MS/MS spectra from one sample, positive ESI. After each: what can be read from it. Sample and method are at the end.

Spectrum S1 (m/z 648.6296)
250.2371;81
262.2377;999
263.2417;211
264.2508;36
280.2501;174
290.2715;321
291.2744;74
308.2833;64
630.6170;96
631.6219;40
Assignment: Main product ions: 630.6170 C42H80NO2+, 290.2715 C16H36NO3+, 262.2377 C14H32NO3+. C42H82NO3+; most likely C42H81NO3 as [M+H]+. No structure assigned. Confidence 0.80. Observed at 9.3 min.

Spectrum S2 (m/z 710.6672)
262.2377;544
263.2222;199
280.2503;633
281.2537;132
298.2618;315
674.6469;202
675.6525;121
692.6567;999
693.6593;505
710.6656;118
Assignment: Losses from the precursor: H2O to 692.6567, 2 H2O to 674.6469. Tentative composition C44H88NO5+. Confidence 0.83. Observed at 9.6 min.

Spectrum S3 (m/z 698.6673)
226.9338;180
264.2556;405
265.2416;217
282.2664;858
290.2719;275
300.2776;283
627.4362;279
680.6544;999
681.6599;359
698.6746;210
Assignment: Losses from the precursor: H2O to 680.6544. Peaks explained: 680.6544 C43H86NO4+, 290.2719 C16H36NO3+. Tentative composition C43H88NO5+. Observed at 10.0 min.

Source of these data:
Source: Cyanobacteria
Acquired on: maXis
Study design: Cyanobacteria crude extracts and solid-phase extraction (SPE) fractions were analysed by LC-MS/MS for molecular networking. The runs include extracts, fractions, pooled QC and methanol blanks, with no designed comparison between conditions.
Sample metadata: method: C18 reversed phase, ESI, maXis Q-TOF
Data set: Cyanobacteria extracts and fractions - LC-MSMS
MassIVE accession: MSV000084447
